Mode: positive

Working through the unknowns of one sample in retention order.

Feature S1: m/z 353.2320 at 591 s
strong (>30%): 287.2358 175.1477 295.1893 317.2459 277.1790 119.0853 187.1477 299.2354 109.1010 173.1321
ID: Best ion formula, uncertain: C20H33O5+. (p = 0.70).
Peak assignments: m/z 109.1010 C8H13+; m/z 119.0853 C9H11+; m/z 173.1321 C13H17+; m/z 175.1477 C13H19+; m/z 187.1477 C14H19+; m/z 277.1790 C17H25O3+ loss of C3H8O2; m/z 295.1893 C17H27O4+ loss of C3H6O

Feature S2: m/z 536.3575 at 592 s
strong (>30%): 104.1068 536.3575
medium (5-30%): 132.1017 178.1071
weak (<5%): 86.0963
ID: Composition C30H50NO7+; not identified further. A better scan would help confirm this. (p = 0.97).
Peak assignments: m/z 86.0963 C5H12N+; m/z 104.1068 C5H14NO+; m/z 132.1017 C6H14NO2+; m/z 178.1071 C7H16NO4+; m/z 536.3575 C30H50NO7+ (precursor)

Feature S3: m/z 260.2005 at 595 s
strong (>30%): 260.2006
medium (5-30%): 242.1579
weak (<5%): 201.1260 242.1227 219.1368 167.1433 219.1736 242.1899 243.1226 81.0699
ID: Best ion formula, uncertain: C17H26NO+.

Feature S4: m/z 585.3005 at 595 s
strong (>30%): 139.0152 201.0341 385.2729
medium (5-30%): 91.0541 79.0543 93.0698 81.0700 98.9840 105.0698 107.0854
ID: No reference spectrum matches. Formula: undetermined. By mass alone: 107.0854 C8H11+, 105.0698 C8H9+, 93.0698 C7H9+, 91.0541 C7H7+, 81.0700 C6H9+, 79.0543 C6H7+.

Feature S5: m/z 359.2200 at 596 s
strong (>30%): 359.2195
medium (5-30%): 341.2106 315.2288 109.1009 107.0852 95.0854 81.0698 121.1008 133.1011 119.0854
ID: Best ion formula, uncertain: C22H31O4+. (p = 0.87).
Candidates for C22H30O4 [M+H]+, with the chance of each: Canrenoic acid, CC12CCC(=O)C=C1C=CC1C2CCC2(C)C1CCC2(O)CCC(=O)O, p=0.10; something else, p=0.90
Peak assignments: m/z 81.0698 C6H9+; m/z 95.0854 C7H11+; m/z 107.0852 C8H11+; m/z 109.1009 C8H13+; m/z 119.0854 C9H11+; m/z 341.2106 C22H29O3+ loss of H2O; m/z 359.2195 C22H31O4+ (precursor)

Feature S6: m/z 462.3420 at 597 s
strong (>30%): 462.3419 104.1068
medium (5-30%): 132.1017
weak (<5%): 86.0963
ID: Tentatively LDGCC 14:0, CCCCCCCCCCCCCC(=O)OCC(O)COC(OCC[N+](C)(C)C)C(=O)[O-] or a related isomer (C24H47NO7, [M+H]+). (p = 0.66).
Candidates for C24H47NO7 [M+H]+, with the chance of each: LDGCC 14:0, CCCCCCCCCCCCCC(=O)OCC(O)COC(OCC[N+](C)(C)C)C(=O)[O-], p=0.44; something else, p=0.56
Peak assignments: m/z 104.1068 C5H14NO+; m/z 132.1017 C6H14NO2+; m/z 462.3419 C24H48NO7+ (precursor)

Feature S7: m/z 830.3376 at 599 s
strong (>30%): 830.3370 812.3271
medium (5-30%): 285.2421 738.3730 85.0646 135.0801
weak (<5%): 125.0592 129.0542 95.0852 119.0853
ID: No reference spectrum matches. Formula: undetermined. Losses from the precursor: H2O to 812.3271. By mass alone: 135.0801 C9H11O+, 129.0542 C6H9O3+, 125.0592 C7H9O2+, 119.0853 C9H11+, 95.0852 C7H11+, 85.0646 C5H9O+.

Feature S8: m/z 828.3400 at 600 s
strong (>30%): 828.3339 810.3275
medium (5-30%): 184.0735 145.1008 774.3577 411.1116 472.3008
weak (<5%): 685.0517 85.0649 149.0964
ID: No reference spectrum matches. Formula: undetermined. Losses from the precursor: H2O to 810.3275. By mass alone: 149.0964 C10H13O+, 85.0649 C5H9O+.

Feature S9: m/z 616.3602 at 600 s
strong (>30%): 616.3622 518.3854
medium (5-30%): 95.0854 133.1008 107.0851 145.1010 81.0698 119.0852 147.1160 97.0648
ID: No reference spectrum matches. Formula: undetermined. By mass alone: 147.1160 C11H15+, 119.0852 C9H11+, 107.0851 C8H11+, 97.0648 C6H9O+, 95.0854 C7H11+, 81.0698 C6H9+.

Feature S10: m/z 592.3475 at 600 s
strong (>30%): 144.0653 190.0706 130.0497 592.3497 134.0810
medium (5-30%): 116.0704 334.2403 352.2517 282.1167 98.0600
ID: Best ion formula, uncertain: C32H50NO9+. A better scan would help confirm this. (p = 0.61).
Peak assignments: m/z 98.0600 C5H8NO+; m/z 116.0704 C5H10NO2+; m/z 130.0497 C5H8NO3+; m/z 134.0810 C5H12NO3+; m/z 144.0653 C6H10NO3+; m/z 190.0706 C7H12NO5+; m/z 282.1167 C10H20NO8+; m/z 592.3497 C32H50NO9+ (precursor)

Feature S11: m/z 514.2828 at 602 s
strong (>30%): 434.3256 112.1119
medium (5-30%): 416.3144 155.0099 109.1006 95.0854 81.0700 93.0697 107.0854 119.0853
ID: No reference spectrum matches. Ranked ion formulas (unconfirmed): C26H44NO7S+ (86% of fragment height). If C26H44NO7S+: peaks explained: 434.3256 C26H44NO4+, 416.3144 C26H42NO3+, 119.0853 C9H11+, 112.1119 C7H14N+, 109.1006 C8H13+, 107.0854 C8H11+, 95.0854 C7H11+, 93.0697 C7H9+, 81.0700 C6H9+. Losses from the precursor: SO3 to 434.3256.

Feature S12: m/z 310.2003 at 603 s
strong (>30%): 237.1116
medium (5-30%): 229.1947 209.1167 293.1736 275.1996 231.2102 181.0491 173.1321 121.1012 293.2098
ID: C17H28NO4+; most likely C17H24O4 as [M+NH4]+. No structure assigned. (p = 0.89).
Peak assignments: m/z 173.1321 C13H17+; m/z 181.0491 C9H9O4+; m/z 209.1167 C12H17O3+; m/z 237.1116 C13H17O4+ loss of C4H11N; m/z 293.1736 C17H25O4+ loss of NH3

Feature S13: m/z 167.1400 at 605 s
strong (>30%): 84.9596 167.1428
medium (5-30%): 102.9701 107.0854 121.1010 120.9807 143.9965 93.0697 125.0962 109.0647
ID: Best ion formula, uncertain: C11H19O+. Much of the strong signal is not assigned to this ion.

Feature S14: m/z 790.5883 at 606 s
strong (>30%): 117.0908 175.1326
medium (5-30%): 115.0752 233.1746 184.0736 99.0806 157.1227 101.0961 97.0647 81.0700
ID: Likely CC(O)COC(C)COC(C)COC(C)COC(C)COC(C)COC(C)COC(C)COC(C)COC(C)COC(C)COC(C)COC(C)CO (C39H80O14, [M+NH4]+). (p = 0.76).
Candidates for C39H80O14 [M+NH4]+, with the chance of each: CC(O)COC(C)COC(C)COC(C)COC(C)COC(C)COC(C)COC(C)COC(C)COC(C)COC(C)COC(C)COC(C)CO, p=0.76; something else, p=0.24
Peak assignments: m/z 81.0700 C6H9+; m/z 97.0647 C6H9O+; m/z 99.0806 C6H11O+; m/z 101.0961 C6H13O+; m/z 115.0752 C6H11O2+; m/z 117.0908 C6H13O2+; m/z 157.1227 C9H17O2+; m/z 175.1326 C9H19O3+; m/z 184.0736 C9H12O4+•; m/z 233.1746 C12H25O4+

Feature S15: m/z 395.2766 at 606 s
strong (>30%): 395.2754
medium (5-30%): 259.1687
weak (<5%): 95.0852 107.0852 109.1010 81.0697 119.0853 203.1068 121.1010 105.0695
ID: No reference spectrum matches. Formula: undetermined. By mass alone: 119.0853 C9H11+, 109.1010 C8H13+, 107.0852 C8H11+, 105.0695 C8H9+, 95.0852 C7H11+, 81.0697 C6H9+.

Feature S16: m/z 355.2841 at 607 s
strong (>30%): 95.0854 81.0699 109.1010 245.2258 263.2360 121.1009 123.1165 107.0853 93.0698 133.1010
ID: C21H39O4+; most likely C21H38O4 as [M+H]+. No structure assigned. (p = 0.93).
Peak assignments: m/z 81.0699 C6H9+; m/z 93.0698 C7H9+; m/z 95.0854 C7H11+; m/z 107.0853 C8H11+; m/z 109.1010 C8H13+; m/z 123.1165 C9H15+; m/z 245.2258 C18H29+; m/z 263.2360 C18H31O+ loss of C3H8O3

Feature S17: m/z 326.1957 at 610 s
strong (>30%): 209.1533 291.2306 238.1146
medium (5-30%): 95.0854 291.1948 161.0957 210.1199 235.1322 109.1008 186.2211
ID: Best ion formula, uncertain: C17H28NO5+. A better scan would help confirm this. (p = 0.83).
Peak assignments: m/z 95.0854 C7H11+; m/z 109.1008 C8H13+; m/z 161.0957 C11H13O+; m/z 209.1533 C13H21O2+; m/z 235.1322 C14H19O3+ loss of C3H9NO2

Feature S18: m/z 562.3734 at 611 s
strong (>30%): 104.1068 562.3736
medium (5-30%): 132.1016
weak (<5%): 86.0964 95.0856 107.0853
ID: Best ion formula, uncertain: C32H52NO7+. (p = 0.85).
Peak assignments: m/z 86.0964 C5H12N+; m/z 104.1068 C5H14NO+; m/z 132.1016 C6H14NO2+; m/z 562.3736 C32H52NO7+ (precursor)

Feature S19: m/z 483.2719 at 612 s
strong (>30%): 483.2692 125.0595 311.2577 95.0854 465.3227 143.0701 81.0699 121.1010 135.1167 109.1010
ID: Probably LPG 16:1, C22H43O9P, as [M+H]+. A better scan would help confirm this. (p = 0.83).
Peak assignments: m/z 81.0699 C6H9+; m/z 95.0854 C7H11+; m/z 109.1010 C8H13+; m/z 125.0595 C7H9O2+; m/z 135.1167 C10H15+; m/z 143.0701 C7H11O3+; m/z 311.2577 C19H35O3+; m/z 483.2692 C22H44O9P+ (precursor)

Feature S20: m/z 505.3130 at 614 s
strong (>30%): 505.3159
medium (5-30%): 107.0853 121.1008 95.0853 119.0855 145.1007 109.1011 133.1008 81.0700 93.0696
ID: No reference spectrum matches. Ranked ion formulas (unconfirmed): C27H46NaO7+ (96% of fragment height); C33H45O2S+ (96% of fragment height). By mass alone: 119.0855 C9H11+, 109.1011 C8H13+, 107.0853 C8H11+, 95.0853 C7H11+, 93.0696 C7H9+, 81.0700 C6H9+.

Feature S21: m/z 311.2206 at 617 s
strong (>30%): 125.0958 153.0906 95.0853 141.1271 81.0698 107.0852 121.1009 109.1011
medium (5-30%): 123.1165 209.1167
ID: Best ion formula, uncertain: C18H31O4+. (p = 0.84).
Peak assignments: m/z 81.0698 C6H9+; m/z 95.0853 C7H11+; m/z 107.0852 C8H11+; m/z 109.1011 C8H13+; m/z 123.1165 C9H15+; m/z 125.0958 C8H13O+; m/z 141.1271 C9H17O+; m/z 153.0906 C9H13O2+; m/z 209.1167 C12H17O3+

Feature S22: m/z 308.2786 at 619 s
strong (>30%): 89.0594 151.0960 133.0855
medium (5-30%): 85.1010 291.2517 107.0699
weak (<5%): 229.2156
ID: Tentatively 2-[2-(2-decoxyethoxy)ethoxy]ethanol, CCCCCCCCCCOCCOCCOCCO or a related isomer (C16H34O4, [M+NH4]+). Likely class: Organooxygen compounds. (p = 0.56).
Candidates for C16H34O4 [M+NH4]+, with the chance of each: 2-[2-(2-decoxyethoxy)ethoxy]ethanol, CCCCCCCCCCOCCOCCOCCO, p=0.56; 2-[2-[2-(8-methylnonoxy)ethoxy]ethoxy]ethanol, CC(C)CCCCCCCOCCOCCOCCO, p=0.11; something else, p=0.33
Peak assignments: m/z 85.1010 C6H13+; m/z 107.0699 C4H11O3+; m/z 151.0960 C6H15O4+; m/z 291.2517 C16H35O4+ loss of NH3

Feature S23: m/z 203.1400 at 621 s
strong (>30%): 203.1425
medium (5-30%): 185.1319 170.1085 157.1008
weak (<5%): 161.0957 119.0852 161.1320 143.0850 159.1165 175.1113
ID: C14H19O+; most likely C14H18O as [M+H]+. No structure assigned. (p = 0.73).
Peak assignments: m/z 119.0852 C9H11+ loss of C5H8O; m/z 157.1008 C12H13+ loss of C2H6O; m/z 161.0957 C11H13O+ loss of C3H6; m/z 161.1320 C12H17+ loss of C2H2O; m/z 170.1085 C13H14+•; m/z 185.1319 C14H17+ loss of H2O; m/z 203.1425 C14H19O+ (precursor)

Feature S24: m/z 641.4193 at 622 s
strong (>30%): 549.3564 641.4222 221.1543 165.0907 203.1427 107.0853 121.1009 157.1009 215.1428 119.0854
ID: Composition C42H57O5+; not identified further. Likely class: Prenol lipids. (p = 0.95).
Candidates for C42H58O6 [M+H-H2O]+, with the chance of each: Fucoxanthin, CC(=O)OC1CC(C)(C)C(=C=CC(C)=CC=CC(C)=CC=CC=C(C)C=CC=C(C)C(=O)CC23OC2(C)CC(O)CC3(C)C)C(C)(O)C1, p=0.23; something else, p=0.77
Peak assignments: m/z 107.0853 C8H11+; m/z 119.0854 C9H11+; m/z 157.1009 C12H13+; m/z 165.0907 C10H13O2+; m/z 203.1427 C14H19O+; m/z 215.1428 C15H19O+; m/z 549.3564 C35H49O5+ loss of C7H8; m/z 641.4222 C42H57O5+ (precursor)

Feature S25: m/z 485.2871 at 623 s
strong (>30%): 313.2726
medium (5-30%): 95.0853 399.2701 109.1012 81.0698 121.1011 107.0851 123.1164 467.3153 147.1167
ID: Probably LPG 16:0, C22H45O9P, as [M+H]+. (p = 0.83).
Peak assignments: m/z 81.0698 C6H9+; m/z 95.0853 C7H11+; m/z 107.0851 C8H11+; m/z 109.1012 C8H13+; m/z 123.1164 C9H15+; m/z 147.1167 C11H15+; m/z 313.2726 C19H37O3+

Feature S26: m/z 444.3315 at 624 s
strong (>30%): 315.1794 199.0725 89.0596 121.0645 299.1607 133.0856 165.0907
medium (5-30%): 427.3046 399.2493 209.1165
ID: Tentatively CC(C)(C)CC(C)(C)c1ccc(OCCOCCOCCOCCOCCO)cc1 or a related isomer (C24H42O6, [M+NH4]+). Likely class: Benzene and substituted derivatives. (p = 0.52).
Candidates for C24H42O6 [M+NH4]+, with the chance of each: CC(C)(C)CC(C)(C)c1ccc(OCCOCCOCCOCCOCCO)cc1, p=0.35; something else, p=0.65
Peak assignments: m/z 121.0645 C8H9O+; m/z 165.0907 C10H13O2+; m/z 209.1165 C12H17O3+; m/z 315.1794 C16H27O6+; m/z 427.3046 C24H43O6+ loss of NH3

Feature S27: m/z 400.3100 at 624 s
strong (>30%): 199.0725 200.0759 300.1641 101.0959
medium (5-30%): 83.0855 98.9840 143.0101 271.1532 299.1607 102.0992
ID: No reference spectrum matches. Formula: undetermined. By mass alone: 101.0959 C6H13O+, 83.0855 C6H11+.

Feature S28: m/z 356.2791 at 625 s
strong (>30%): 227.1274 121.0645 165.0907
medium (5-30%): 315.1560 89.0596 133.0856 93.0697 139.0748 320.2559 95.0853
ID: Tentatively CC(C)(C)CC(C)(C)c1ccc(OCCOCCOCCO)cc1 (C20H34O4, [M+NH4]+). (p = 0.61).
Candidates for C20H34O4 [M+NH4]+, with the chance of each: CC(C)(C)CC(C)(C)c1ccc(OCCOCCOCCO)cc1, p=0.61; CCCCCC(C)(C)c1ccc(OCCOCCOCCO)cc1, p=0.06; something else, p=0.33
Peak assignments: m/z 93.0697 C7H9+; m/z 95.0853 C7H11+; m/z 121.0645 C8H9O+; m/z 139.0748 C8H11O2+; m/z 165.0907 C10H13O2+; m/z 227.1274 C12H19O4+

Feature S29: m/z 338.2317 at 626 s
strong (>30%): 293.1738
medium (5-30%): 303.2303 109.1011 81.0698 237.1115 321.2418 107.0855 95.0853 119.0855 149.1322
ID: Best ion formula, uncertain: C19H32NO4+. A better scan would help confirm this. (p = 0.84).
Peak assignments: m/z 81.0698 C6H9+; m/z 95.0853 C7H11+; m/z 107.0855 C8H11+; m/z 109.1011 C8H13+; m/z 119.0855 C9H11+; m/z 149.1322 C11H17+; m/z 237.1115 C13H17O4+; m/z 293.1738 C17H25O4+ loss of C2H7N

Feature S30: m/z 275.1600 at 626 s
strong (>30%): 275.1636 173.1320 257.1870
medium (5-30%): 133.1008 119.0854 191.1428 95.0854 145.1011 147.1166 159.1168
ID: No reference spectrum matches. Formula: undetermined. By mass alone: 147.1166 C11H15+, 119.0854 C9H11+, 95.0854 C7H11+.

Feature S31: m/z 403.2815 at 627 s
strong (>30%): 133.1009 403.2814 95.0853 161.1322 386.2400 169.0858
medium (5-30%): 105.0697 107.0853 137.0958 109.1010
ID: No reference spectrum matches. Formula: undetermined. By mass alone: 161.1322 C12H17+, 137.0958 C9H13O+, 109.1010 C8H13+, 107.0853 C8H11+, 105.0697 C8H9+, 95.0853 C7H11+.

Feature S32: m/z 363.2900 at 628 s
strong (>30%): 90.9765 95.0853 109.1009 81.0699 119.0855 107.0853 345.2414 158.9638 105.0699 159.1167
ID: Best ion formula, uncertain: C23H39O3+. (p = 0.74).
Peak assignments: m/z 81.0699 C6H9+; m/z 95.0853 C7H11+; m/z 105.0699 C8H9+; m/z 107.0853 C8H11+; m/z 109.1009 C8H13+; m/z 119.0855 C9H11+; m/z 159.1167 C12H15+

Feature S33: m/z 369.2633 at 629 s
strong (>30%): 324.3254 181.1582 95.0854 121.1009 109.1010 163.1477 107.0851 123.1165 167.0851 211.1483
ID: Composition C21H37O5+; not identified further. Another ion of the same compound would help confirm this. (p = 0.97).
Peak assignments: m/z 95.0854 C7H11+; m/z 107.0851 C8H11+; m/z 109.1010 C8H13+; m/z 123.1165 C9H15+; m/z 163.1477 C12H19+; m/z 167.0851 C13H11+; m/z 181.1582 C12H21O+

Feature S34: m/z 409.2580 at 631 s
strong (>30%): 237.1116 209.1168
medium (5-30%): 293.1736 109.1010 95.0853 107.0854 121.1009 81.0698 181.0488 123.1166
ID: C23H37O6+; most likely C23H36O6 as [M+H]+. No structure assigned. (p = 0.85).
Peak assignments: m/z 81.0698 C6H9+; m/z 95.0853 C7H11+; m/z 107.0854 C8H11+; m/z 109.1010 C8H13+; m/z 123.1166 C9H15+; m/z 181.0488 C9H9O4+; m/z 209.1168 C12H17O3+; m/z 237.1116 C13H17O4+; m/z 293.1736 C17H25O4+
